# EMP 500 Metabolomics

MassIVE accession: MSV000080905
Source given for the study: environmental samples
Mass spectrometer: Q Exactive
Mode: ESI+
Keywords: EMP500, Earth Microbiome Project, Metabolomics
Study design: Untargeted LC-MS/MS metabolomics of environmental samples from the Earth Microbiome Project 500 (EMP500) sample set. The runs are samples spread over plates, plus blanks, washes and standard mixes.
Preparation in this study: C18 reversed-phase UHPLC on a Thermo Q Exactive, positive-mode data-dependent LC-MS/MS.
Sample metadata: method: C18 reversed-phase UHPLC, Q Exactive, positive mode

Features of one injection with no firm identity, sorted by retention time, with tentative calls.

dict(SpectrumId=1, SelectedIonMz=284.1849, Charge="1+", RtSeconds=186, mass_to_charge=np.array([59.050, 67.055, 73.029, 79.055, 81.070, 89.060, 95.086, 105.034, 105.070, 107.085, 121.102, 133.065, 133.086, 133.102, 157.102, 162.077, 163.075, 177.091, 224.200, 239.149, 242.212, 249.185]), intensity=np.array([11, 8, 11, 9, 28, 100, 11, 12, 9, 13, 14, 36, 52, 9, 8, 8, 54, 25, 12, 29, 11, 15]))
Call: Likely formula C15H22O4 ([M+NH4]+, ion C15H26NO4+).
Annotated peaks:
- m/z 162.077 C6H12NO4+
- m/z 157.102 C12H13+
- m/z 133.102 C10H13+
- m/z 133.065 C9H9O+
- m/z 121.102 C9H13+
- m/z 107.085 C8H11+
- m/z 105.070 C8H9+
- m/z 105.034 C7H5O+
- m/z 95.086 C7H11+
- m/z 81.070 C6H9+
- m/z 79.055 C6H7+
- m/z 73.029 C3H5O2+
- m/z 67.055 C5H7+
- m/z 59.050 C3H7O+

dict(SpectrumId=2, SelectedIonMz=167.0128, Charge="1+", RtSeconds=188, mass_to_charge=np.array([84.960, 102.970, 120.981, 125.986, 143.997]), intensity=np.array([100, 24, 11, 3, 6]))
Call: Reads as inorganic or metal-containing ion.

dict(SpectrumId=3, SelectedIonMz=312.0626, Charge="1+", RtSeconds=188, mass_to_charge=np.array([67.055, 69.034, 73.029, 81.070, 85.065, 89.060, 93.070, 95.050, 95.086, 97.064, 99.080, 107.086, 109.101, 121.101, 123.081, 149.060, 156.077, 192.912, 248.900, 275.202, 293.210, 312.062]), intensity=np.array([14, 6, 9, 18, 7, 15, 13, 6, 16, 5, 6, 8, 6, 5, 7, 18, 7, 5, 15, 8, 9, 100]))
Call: Low-mass fragments fit 123.081 C8H11O+, 121.101 C9H13+, 109.101 C8H13+, 107.086 C8H11+, 95.086 C7H11+, 95.050 C6H7O+, 93.070 C7H9+, 89.060 C4H9O2+, 85.065 C5H9O+, 81.070 C6H9+, 73.029 C3H5O2+, 69.034 C4H5O+, 67.055 C5H7+. No confident formula. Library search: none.
